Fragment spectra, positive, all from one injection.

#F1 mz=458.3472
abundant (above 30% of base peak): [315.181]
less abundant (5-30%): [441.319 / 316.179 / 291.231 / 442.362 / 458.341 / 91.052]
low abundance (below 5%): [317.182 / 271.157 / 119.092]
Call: Likely formula C25H44O6 ([M+NH4]+, ion C25H48NO6+). (p = 0.88). Observed at 25.7 min.
Peak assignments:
458.341 C25H48NO6+ (precursor)
441.319 C25H45O6+ (loss of NH3)
315.181 C16H27O6+
91.052 C7H7+
Candidates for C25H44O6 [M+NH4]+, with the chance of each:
CCCCCCC(C)(C)c1ccc(OCCOCCOCCOCCOCCO)cc1: 26%
CCCCCCCCCc1ccc(OCCOCCOCCOCCOCCO)cc1: 11%
CCCCCC(C)(CC)c1ccc(OCCOCCOCCOCCOCCO)cc1: 4%
something else: 59%

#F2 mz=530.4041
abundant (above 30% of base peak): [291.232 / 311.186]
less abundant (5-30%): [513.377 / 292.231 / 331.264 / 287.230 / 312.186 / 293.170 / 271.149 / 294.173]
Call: Tentative composition C29H56NO7+. Observed at 28.2 min.

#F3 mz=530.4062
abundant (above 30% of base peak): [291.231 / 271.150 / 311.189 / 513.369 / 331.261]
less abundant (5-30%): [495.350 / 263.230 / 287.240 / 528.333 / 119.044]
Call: Tentative composition C29H56NO7+. A better scan would help confirm this. Observed at 28.1 min.

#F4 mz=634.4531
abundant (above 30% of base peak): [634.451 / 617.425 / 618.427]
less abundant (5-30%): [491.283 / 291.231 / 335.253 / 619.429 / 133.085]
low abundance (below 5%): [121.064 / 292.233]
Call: Tentatively Nonoxynol-9, CCCCCCCCCc1ccc(OCCOCCOCCOCCOCCOCCOCCOCCOCCO)cc1 (C33H60O10, [M+NH4]+). (p = 0.53). Observed at 25.6 min.
Peak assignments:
634.451 C33H64NO10+ (precursor)
617.425 C33H61O10+ (loss of NH3)
491.283 C24H43O10+
335.253 C21H35O3+
291.231 C19H31O2+
133.085 C6H13O3+
121.064 C8H9O+
Candidates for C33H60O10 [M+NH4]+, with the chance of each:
Nonoxynol-9, CCCCCCCCCc1ccc(OCCOCCOCCOCCOCCOCCOCCOCCOCCO)cc1: 53%
CCC(C)CCC(CC)c1ccc(OCCOCCOCCOCCOCCOCCOCCOCCOCCO)cc1: 8%
CCC(C)CC(C)(CC)c1ccc(OCCOCCOCCOCCOCCOCCOCCOCCOCCO)cc1: 7%
CCCCCCC(C)(C)c1ccc(OCCOCCOCCOCCOCCOCCOCCOCCOCCO)cc1: 3%
something else: 29%

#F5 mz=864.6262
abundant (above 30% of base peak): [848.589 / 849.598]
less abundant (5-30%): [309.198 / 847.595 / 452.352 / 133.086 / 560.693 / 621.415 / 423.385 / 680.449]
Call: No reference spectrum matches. Formula: undetermined. Losses from the precursor: NH3 to 847.595. Observed at 26.3 min.

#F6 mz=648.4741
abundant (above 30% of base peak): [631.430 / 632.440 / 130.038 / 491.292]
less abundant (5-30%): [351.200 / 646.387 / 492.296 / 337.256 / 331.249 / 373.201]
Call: Tentative composition C34H66NO10+. A better scan would help confirm this. Observed at 26.5 min.

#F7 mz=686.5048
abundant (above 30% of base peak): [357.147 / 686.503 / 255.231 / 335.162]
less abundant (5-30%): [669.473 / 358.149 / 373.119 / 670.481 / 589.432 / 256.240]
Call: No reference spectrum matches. Tentative formulas, best first: C38H73NO7P+, score 0.42. Losses from the precursor: NH3 to 669.473. Observed at 28.2 min.

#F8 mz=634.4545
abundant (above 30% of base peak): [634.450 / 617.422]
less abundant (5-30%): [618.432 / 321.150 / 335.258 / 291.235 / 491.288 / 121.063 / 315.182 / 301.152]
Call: [M+NH4]+ of C33H60O10; probably Nonoxynol-9, CCCCCCCCCc1ccc(OCCOCCOCCOCCOCCOCCOCCOCCOCCO)cc1 or a near isomer. (p = 0.77). Observed at 25.3 min.
Peak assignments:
634.450 C33H64NO10+ (precursor)
617.422 C33H61O10+ (loss of NH3)
491.288 C24H43O10+
335.258 C21H35O3+
121.063 C8H9O+
Candidates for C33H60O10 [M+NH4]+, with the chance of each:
Nonoxynol-9, CCCCCCCCCc1ccc(OCCOCCOCCOCCOCCOCCOCCOCCOCCO)cc1: 48%
CCC(C)CCC(CC)c1ccc(OCCOCCOCCOCCOCCOCCOCCOCCOCCO)cc1: 8%
CCC(C)CC(C)(CC)c1ccc(OCCOCCOCCOCCOCCOCCOCCOCCOCCO)cc1: 7%
CCCCCCC(C)(C)c1ccc(OCCOCCOCCOCCOCCOCCOCCOCCOCCO)cc1: 3%
something else: 34%

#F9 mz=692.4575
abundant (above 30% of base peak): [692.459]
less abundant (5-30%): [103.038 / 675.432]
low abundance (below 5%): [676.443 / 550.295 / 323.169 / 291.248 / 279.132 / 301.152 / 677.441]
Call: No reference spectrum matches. Tentative formulas, best first: C41H62N3O6+, score 0.08. Losses from the precursor: NH3 to 675.432. Low-mass fragments fit 103.038 C4H7O3+. Observed at 25.3 min.

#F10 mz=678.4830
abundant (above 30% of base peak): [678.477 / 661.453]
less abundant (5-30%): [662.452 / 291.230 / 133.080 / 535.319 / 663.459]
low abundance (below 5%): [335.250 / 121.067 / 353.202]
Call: Likely formula C35H64O11 ([M+NH4]+, ion C35H68NO11+). A better scan would help confirm this. (p = 0.85). Observed at 25.2 min.
Peak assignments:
678.477 C35H68NO11+ (precursor)
661.453 C35H65O11+ (loss of NH3)
291.230 C19H31O2+
Candidates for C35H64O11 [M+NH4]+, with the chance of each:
CCCCCCCCCc1ccc(OCCOCCOCCOCCOCCOCCOCCOCCOCCOCCO)cc1: 40%
CC(C)CCCCCCc1ccc(OCCOCCOCCOCCOCCOCCOCCOCCOCCOCCO)cc1: 4%
CCCCCCCCCc1ccccc1OCCOCCOCCOCCOCCOCCOCCOCCOCCOCCO: 3%
CC(C)C(C)CC(C)(C)c1ccc(OCCOCCOCCOCCOCCOCCOCCOCCOCCOCCO)cc1: 3%
CCCCCCC(C)(C)c1ccc(OCCOCCOCCOCCOCCOCCOCCOCCOCCOCCO)cc1: 3%
something else: 47%

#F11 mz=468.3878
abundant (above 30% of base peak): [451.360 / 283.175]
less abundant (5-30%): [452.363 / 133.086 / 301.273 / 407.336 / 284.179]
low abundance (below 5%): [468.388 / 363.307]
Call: [M+NH4]+ of C24H50O7; a weak lead is Hexaethylene glycol monododecyl ether, CCCCCCCCCCCCOCCOCCOCCOCCOCCOCCO or something close to it. (p = 0.67). Observed at 27.3 min.
Peak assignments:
468.388 C24H54NO7+ (precursor)
451.360 C24H51O7+ (loss of NH3)
407.336 C22H47O6+ (loss of C2H7NO)
363.307 C20H43O5+
283.175 C12H27O7+
Candidates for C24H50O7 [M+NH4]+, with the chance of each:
Hexaethylene glycol monododecyl ether, CCCCCCCCCCCCOCCOCCOCCOCCOCCOCCO: 67%
something else: 33%

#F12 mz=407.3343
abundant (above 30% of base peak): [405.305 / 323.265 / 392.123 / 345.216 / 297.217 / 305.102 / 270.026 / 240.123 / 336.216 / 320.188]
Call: Tentative composition C22H47O6+. Another ion of the same compound would help confirm this. Some main peaks are unassigned, so the spectrum may be mixed. Observed at 27.4 min.

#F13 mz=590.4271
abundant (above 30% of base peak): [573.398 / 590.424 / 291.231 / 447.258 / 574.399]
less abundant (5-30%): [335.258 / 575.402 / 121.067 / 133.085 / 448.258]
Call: Tentative composition C31H60NO9+. (p = 0.57). Observed at 25.7 min.
Peak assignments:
590.424 C31H60NO9+ (precursor)
573.398 C31H57O9+ (loss of NH3)
447.258 C22H39O9+
291.231 C19H31O2+
Candidates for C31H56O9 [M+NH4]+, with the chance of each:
CCCCCCCCCc1ccc(OCCOCCOCCOCCOCCOCCOCCOCCO)cc1: 13%
CCCCCCC(C)(C)c1ccc(OCCOCCOCCOCCOCCOCCOCCOCCO)cc1: 7%
something else: 80%

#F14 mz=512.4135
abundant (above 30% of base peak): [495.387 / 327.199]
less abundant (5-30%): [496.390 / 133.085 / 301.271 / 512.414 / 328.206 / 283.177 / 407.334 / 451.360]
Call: [M+NH4]+ of C26H54O8; a weak lead is Dodecylheptaglycol, CCCCCCCCCCCCOCCOCCOCCOCCOCCOCCOCCO or something close to it. (p = 0.60). Observed at 27.2 min.
Peak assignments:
512.414 C26H58NO8+ (precursor)
495.387 C26H55O8+ (loss of NH3)
451.360 C24H51O7+ (loss of C2H7NO)
407.334 C22H47O6+
327.199 C14H31O8+
283.177 C12H27O7+
133.085 C6H13O3+
Candidates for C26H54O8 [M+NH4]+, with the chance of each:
Dodecylheptaglycol, CCCCCCCCCCCCOCCOCCOCCOCCOCCOCCOCCO: 60%
something else: 40%

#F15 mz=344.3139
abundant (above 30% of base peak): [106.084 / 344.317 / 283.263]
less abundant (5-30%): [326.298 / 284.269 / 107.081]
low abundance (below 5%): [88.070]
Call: [M+H]+ of C20H41NO3; probably N,N-bis(2-hydroxyethyl)hexadecanamide, CCCCCCCCCCCCCCCC(=O)N(CCO)CCO or a near isomer. Class: Fatty Acyls. (p = 0.76). Observed at 27.0 min.
Peak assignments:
344.317 C20H42NO3+ (precursor)
283.263 C18H35O2+ (loss of C2H7NO)
106.084 C4H12NO2+
Candidates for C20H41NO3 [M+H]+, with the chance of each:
N,N-bis(2-hydroxyethyl)hexadecanamide, CCCCCCCCCCCCCCCC(=O)N(CCO)CCO: 76%
something else: 24%

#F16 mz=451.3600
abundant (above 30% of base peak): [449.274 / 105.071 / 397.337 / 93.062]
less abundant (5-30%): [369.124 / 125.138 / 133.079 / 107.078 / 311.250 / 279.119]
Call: Tentative composition C24H51O7+. Another ion of the same compound would help confirm this. Some main peaks are unassigned, so the spectrum may be mixed. Observed at 27.3 min.

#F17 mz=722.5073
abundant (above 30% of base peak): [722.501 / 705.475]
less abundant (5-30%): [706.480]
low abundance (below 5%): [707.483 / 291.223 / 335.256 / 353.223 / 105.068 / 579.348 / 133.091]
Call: Likely formula C37H68O12 ([M+NH4]+, ion C37H72NO12+). (p = 0.76). Observed at 25.3 min.
Peak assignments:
722.501 C37H72NO12+ (precursor)
705.475 C37H69O12+ (loss of NH3)
353.223 C27H29+
335.256 C21H35O3+
105.068 C8H9+
Candidates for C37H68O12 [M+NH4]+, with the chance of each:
CCCCCCCCCc1ccc(OCCOCCOCCOCCOCCOCCOCCOCCOCCOCCOCCO)cc1: 49%
CCCCCCC(C)(C)c1ccc(OCCOCCOCCOCCOCCOCCOCCOCCOCCOCCOCCO)cc1: 5%
CCC(C)CCC(CC)c1ccc(OCCOCCOCCOCCOCCOCCOCCOCCOCCOCCOCCO)cc1: 4%
something else: 42%

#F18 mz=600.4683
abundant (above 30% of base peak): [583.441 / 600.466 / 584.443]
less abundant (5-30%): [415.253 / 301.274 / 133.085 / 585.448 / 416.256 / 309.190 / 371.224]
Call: [M+NH4]+ of C30H62O10; probably Polidocanol, CCCCCCCCCCCCOCCOCCOCCOCCOCCOCCOCCOCCOCCO or a near isomer. (p = 0.72). Observed at 27.0 min.
Peak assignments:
600.466 C30H66NO10+ (precursor)
583.441 C30H63O10+ (loss of NH3)
415.253 C18H39O10+
371.224 C16H35O9+
309.190 C14H29O7+
301.274 C18H37O3+
133.085 C6H13O3+
Candidates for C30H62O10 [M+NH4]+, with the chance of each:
Polidocanol, CCCCCCCCCCCCOCCOCCOCCOCCOCCOCCOCCOCCOCCO: 72%
something else: 28%

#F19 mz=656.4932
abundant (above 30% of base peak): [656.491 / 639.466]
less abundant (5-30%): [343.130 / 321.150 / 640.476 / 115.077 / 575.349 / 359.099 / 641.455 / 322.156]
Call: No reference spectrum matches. Formula: undetermined. Losses from the precursor: NH3 to 639.466. Observed at 25.3 min.

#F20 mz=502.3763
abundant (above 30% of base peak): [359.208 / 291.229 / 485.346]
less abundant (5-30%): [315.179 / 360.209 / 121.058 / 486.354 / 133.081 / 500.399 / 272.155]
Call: Likely formula C27H48O7 ([M+NH4]+, ion C27H52NO7+). (p = 0.90). Observed at 25.7 min.
Peak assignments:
485.346 C27H49O7+ (loss of NH3)
359.208 C18H31O7+
315.179 C16H27O6+
Candidates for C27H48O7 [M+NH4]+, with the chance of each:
CCCCCCC(C)(C)c1ccc(OCCOCCOCCOCCOCCOCCO)cc1: 16%
CCCCCCCCCc1ccc(OCCOCCOCCOCCOCCOCCO)cc1: 4%
something else: 80%

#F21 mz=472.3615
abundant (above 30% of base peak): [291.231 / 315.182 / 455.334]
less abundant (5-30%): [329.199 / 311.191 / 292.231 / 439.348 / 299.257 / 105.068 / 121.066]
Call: Likely formula C26H46O6 ([M+NH4]+, ion C26H50NO6+). Observed at 27.1 min.

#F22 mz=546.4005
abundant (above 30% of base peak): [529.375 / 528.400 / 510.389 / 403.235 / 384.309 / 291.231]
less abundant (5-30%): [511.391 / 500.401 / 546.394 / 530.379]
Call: Composition C29H56NO8+; not identified further. A better scan would help confirm this. Observed at 25.6 min.

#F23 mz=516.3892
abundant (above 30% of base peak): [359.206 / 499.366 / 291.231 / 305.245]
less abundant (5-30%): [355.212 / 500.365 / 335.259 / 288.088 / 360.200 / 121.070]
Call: Likely formula C28H50O7 ([M+NH4]+, ion C28H54NO7+). (p = 0.78). Observed at 27.1 min.
Peak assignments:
499.366 C28H51O7+ (loss of NH3)
360.200 C17H30NO7+
359.206 C18H31O7+
Candidates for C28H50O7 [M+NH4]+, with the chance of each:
CCCCCCCCCCc1ccc(OCCOCCOCCOCCOCCOCCO)cc1: 18%
something else: 82%

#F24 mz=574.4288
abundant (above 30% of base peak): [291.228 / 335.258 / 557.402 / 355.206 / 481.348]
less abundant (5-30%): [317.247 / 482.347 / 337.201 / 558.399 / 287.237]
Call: Tentative composition C31H60NO8+. (p = 0.56). Observed at 28.1 min.
Peak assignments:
558.399 C30H56NO8+ (loss of CH4)
557.402 C31H57O8+ (loss of NH3)
481.348 C28H49O6+ (loss of C3H11NO2)
291.228 C19H31O2+
287.237 C20H31O+

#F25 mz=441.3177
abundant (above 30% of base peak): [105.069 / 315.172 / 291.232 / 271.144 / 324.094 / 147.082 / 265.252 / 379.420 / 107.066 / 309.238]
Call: Tentative composition C25H45O6+. Another ion of the same compound would help confirm this. Observed at 25.9 min.

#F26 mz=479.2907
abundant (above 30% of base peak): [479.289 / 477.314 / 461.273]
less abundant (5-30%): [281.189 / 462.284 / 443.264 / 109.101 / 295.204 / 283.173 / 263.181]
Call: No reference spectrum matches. Formula: undetermined. Losses from the precursor: 2 H2O to 443.264. Observed at 27.1 min.

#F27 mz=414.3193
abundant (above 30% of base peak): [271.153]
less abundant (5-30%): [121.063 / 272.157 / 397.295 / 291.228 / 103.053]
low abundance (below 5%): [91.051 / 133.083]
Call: [M+NH4]+ of C23H40O5; a weak lead is CCCCCCC(C)(C)c1ccc(OCCOCCOCCOCCO)cc1 or something close to it. (p = 0.51). Observed at 26.1 min.
Peak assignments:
397.295 C23H41O5+ (loss of NH3)
271.153 C14H23O5+
121.063 C8H9O+
103.053 C8H7+
Candidates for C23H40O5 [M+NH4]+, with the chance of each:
CCCCCCC(C)(C)c1ccc(OCCOCCOCCOCCO)cc1: 41%
something else: 59%

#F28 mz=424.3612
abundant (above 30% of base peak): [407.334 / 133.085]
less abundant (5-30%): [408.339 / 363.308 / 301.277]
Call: [M+NH4]+ of C22H46O6; a weak lead is Laureth-5, CCCCCCCCCCCCOCCOCCOCCOCCOCCO or something close to it. Class: Organooxygen compounds. (p = 0.67). Observed at 27.4 min.
Peak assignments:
407.334 C22H47O6+ (loss of NH3)
363.308 C20H43O5+ (loss of C2H7NO)
Candidates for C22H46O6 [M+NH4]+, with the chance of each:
Laureth-5, CCCCCCCCCCCCOCCOCCOCCOCCOCCO: 67%
CC(C)CCCCCCCCCOCCOCCOCCOCCOCCO: 4%
CCCCCC(C)CCCCCOCCOCCOCCOCCOCCO: 3%
CCCCCCC(C)CCCCOCCOCCOCCOCCOCCO: 3%
something else: 23%

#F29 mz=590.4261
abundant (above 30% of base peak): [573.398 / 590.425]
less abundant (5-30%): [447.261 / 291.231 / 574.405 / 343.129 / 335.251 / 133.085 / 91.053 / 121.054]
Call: Tentative composition C31H60NO9+. (p = 0.57). Observed at 25.3 min.
Peak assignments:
590.425 C31H60NO9+ (precursor)
573.398 C31H57O9+ (loss of NH3)
447.261 C22H39O9+
291.231 C19H31O2+
91.053 C7H7+
Candidates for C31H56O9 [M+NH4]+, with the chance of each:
CCCCCCCCCc1ccc(OCCOCCOCCOCCOCCOCCOCCOCCO)cc1: 13%
CCCCCCC(C)(C)c1ccc(OCCOCCOCCOCCOCCOCCOCCOCCO)cc1: 7%
something else: 80%

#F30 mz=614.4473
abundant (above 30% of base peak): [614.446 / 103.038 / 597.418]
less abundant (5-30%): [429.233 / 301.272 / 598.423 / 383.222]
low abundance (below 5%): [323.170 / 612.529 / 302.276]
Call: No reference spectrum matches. Tentative formulas, best first: C36H60N3O5+, score 0.13. Losses from the precursor: NH3 to 597.418. Low-mass fragments fit 103.038 C4H7O3+. Observed at 26.7 min.

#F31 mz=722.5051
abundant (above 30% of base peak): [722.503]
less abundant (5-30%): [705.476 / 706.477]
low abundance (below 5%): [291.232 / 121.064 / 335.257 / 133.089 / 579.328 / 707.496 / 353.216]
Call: Tentative composition C37H72NO12+. (p = 0.80). Observed at 25.4 min.
Peak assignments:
722.503 C37H72NO12+ (precursor)
705.476 C37H69O12+ (loss of NH3)
579.328 C28H51O12+
353.216 C16H33O8+
335.257 C21H35O3+
291.232 C19H31O2+
121.064 C8H9O+

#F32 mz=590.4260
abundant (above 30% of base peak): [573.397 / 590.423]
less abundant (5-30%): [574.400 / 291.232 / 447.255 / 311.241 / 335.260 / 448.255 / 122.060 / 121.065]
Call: Tentative composition C31H60NO9+. (p = 0.57). Observed at 25.6 min.
Peak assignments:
590.423 C31H60NO9+ (precursor)
573.397 C31H57O9+ (loss of NH3)
448.255 C21H38NO9+
447.255 C22H39O9+
291.232 C19H31O2+
121.065 C8H9O+
Candidates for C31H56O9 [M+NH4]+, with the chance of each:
CCCCCCCCCc1ccc(OCCOCCOCCOCCOCCOCCOCCOCCO)cc1: 13%
CCCCCCC(C)(C)c1ccc(OCCOCCOCCOCCOCCOCCOCCOCCO)cc1: 7%
something else: 80%

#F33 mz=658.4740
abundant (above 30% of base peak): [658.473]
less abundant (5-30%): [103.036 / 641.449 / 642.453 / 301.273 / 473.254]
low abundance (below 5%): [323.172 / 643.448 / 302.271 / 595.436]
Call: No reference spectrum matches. Formula: undetermined. Losses from the precursor: NH3 to 641.449. Observed at 26.6 min.

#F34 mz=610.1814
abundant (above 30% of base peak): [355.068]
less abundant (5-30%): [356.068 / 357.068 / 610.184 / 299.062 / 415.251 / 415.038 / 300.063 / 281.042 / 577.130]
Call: Reads as siloxane background ion. A better scan would help confirm this. (p = 0.79). Observed at 28.1 min.

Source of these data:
Sample origin: Bacteria (unidentified marine isolate)
MS platform: micrOTOF-Q II
Study design: Marine bacteria isolates were grown in A1 liquid medium and extracted with ethyl acetate for molecular networking. Isolates are annotated with insecticidal and cytotoxic activity and origin.
Run details: material: bacterial culture extract; medium: A1 liquid medium; insecticidal activity class: C; method: C18 reverse phase, ESI positive, micrOTOF-Q II; extract: ethyl acetate
Dataset: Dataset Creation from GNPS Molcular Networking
Tags: Marine, Bacteria
